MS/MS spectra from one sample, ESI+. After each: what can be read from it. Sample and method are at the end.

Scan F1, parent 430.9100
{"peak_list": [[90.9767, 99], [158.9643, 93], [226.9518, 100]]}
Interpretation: Likely inorganic or metal-containing ion. Confidence 0.80. It comes off at 785 s.

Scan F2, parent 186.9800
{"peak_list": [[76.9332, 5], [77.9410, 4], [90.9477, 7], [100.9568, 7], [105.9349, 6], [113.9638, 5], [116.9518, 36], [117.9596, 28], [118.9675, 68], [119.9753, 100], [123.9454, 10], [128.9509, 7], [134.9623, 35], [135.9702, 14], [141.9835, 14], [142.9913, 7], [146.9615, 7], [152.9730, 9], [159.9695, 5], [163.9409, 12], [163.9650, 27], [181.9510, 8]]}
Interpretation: Likely inorganic or metal-containing ion. Confidence 0.80. It comes off at 786 s.

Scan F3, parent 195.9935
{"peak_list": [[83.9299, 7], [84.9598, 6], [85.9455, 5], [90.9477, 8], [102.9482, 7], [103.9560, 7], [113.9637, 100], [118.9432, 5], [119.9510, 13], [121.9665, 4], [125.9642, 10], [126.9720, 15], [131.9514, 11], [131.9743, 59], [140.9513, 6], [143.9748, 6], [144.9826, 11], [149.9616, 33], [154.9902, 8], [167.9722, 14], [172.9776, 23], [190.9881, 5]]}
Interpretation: Likely inorganic or metal-containing ion. Confidence 0.80. It comes off at 788 s.

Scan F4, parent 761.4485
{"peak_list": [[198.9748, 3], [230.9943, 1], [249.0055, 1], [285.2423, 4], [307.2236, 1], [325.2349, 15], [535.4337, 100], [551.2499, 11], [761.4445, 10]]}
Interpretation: Likely the lipid SQDG 28:0 (C37H70O12S, [M+Na]+). Confidence 0.77. It comes off at 782 s.
Peaks: 325.2349 C17H34NaO4+; 535.4337 C31H60NaO5+; 551.2499 C23H44NaO11S+; 761.4445 precursor

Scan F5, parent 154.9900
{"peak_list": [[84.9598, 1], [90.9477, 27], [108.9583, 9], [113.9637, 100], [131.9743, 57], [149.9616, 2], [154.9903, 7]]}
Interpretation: Likely inorganic or metal-containing ion. Confidence 0.80. It comes off at 788 s.

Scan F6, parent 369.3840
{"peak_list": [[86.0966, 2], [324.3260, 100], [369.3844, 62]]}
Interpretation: Likely Stearamidopropyl dimethylamine, CCCCCCCCCCCCCCCCCC(=O)NCCCN(C)C or a close isomer (C23H48N2O, [M+H]+). Likely class: Fatty Acyls. Confidence 0.74. It comes off at 777 s.
Chance of each structure for C23H48N2O [M+H]+: Stearamidopropyl dimethylamine, CCCCCCCCCCCCCCCCCC(=O)NCCCN(C)C, p=74%; other, p=26%
Peaks: 324.3260 C21H42NO+ (loss of C2H7N); 369.3844 precursor

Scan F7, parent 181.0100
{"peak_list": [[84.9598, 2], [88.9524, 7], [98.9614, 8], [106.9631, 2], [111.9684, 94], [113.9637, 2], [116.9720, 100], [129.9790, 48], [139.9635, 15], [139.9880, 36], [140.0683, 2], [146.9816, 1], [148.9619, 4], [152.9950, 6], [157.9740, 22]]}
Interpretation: Likely inorganic or metal-containing ion. Confidence 0.80. It comes off at 787 s.

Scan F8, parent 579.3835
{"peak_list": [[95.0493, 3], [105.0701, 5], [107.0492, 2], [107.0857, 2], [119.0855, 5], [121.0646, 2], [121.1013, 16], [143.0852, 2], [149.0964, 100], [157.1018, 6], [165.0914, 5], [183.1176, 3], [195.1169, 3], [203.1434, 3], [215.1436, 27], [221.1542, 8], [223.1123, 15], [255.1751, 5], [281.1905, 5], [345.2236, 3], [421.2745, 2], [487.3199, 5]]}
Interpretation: Tentative formulas, best first: C40H51O3+, score 0.74. The first would be C40H50O3 as [M+H]+. Assuming C40H51O3+: assigned ions: 487.3199 C33H43O3+, 281.1905 C20H25O+, 255.1751 C18H23O+, 223.1123 C16H15O+, 221.1542 C14H21O2+, 215.1436 C15H19O+, 165.0914 C10H13O2+, 157.1018 C12H13+, 149.0964 C10H13O+, 121.1013 C9H13+, 119.0855 C9H11+, 105.0701 C8H9+. It comes off at 778 s.

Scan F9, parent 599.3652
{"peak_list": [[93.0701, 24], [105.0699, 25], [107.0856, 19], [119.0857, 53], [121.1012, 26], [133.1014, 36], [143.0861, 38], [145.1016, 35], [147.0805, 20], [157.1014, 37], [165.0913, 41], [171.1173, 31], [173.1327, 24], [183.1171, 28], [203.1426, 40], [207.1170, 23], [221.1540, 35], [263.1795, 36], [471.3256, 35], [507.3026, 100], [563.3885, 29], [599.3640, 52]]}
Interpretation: Tentative formulas, best first: C29H51N4O9+, score 0.64; C39H52O3P+, score 0.14. The first would be C29H50N4O9 as [M+H]+. Assuming C29H51N4O9+: assigned ions: 507.3026 C22H43N4O9+, 263.1795 C20H23+, 221.1540 C14H21O2+, 207.1170 C16H15+, 203.1426 C14H19O+, 183.1171 C14H15+, 173.1327 C13H17+, 171.1173 C13H15+, 165.0913 C10H13O2+, 157.1014 C12H13+, 147.0805 C10H11O+, 145.1016 C11H13+, 143.0861 C11H11+, 133.1014 C10H13+, 121.1012 C9H13+, 119.0857 C9H11+, 107.0856 C8H11+, 105.0699 C8H9+, 93.0701 C7H9+. It comes off at 778 s.

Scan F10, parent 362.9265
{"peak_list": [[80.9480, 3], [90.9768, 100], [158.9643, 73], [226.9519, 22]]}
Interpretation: Likely inorganic or metal-containing ion. Confidence 0.80. It comes off at 785 s.

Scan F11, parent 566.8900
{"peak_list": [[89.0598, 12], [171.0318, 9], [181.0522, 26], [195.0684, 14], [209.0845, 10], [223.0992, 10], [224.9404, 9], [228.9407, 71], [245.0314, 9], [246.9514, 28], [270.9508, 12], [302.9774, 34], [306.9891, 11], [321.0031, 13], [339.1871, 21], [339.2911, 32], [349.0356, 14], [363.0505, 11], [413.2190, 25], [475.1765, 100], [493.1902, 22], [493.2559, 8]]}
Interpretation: Likely inorganic or metal-containing ion. This scan alone may not settle the call. Confidence 0.75. It comes off at 786 s.

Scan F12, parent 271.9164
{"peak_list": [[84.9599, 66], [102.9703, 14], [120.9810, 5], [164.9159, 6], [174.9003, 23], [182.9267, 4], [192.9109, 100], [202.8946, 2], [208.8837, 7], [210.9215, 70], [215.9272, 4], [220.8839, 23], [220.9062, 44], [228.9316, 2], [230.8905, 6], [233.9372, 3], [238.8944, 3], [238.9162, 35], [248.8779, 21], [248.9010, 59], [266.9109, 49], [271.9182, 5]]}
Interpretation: Likely inorganic or metal-containing ion. Confidence 0.80. It comes off at 788 s.

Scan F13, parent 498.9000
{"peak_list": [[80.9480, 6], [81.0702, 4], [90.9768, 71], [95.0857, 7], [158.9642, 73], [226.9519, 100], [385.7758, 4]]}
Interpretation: Probably not a sample metabolite as such: salt cluster ion, C7H3O10F6Na6+. Confidence 0.96. It comes off at 785 s.

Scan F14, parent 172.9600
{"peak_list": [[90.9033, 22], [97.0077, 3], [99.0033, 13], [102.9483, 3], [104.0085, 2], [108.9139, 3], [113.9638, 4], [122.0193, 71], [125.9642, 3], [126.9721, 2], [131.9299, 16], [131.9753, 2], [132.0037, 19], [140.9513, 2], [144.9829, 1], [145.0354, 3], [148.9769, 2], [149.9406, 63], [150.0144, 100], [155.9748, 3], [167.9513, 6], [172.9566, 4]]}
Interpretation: Likely inorganic or metal-containing ion. This scan alone may not settle the call. Confidence 0.78. It comes off at 789 s.

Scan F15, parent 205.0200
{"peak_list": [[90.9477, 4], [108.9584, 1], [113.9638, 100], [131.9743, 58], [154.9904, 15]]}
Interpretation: Likely inorganic or metal-containing ion. Confidence 0.80. It comes off at 786 s.

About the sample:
Source: Pseudo-nitzschia galaxiae
Mass spectrometer: Q-Exactive
Sample: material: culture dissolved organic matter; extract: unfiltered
Dataset: Pseudonitzschia Metabolomes
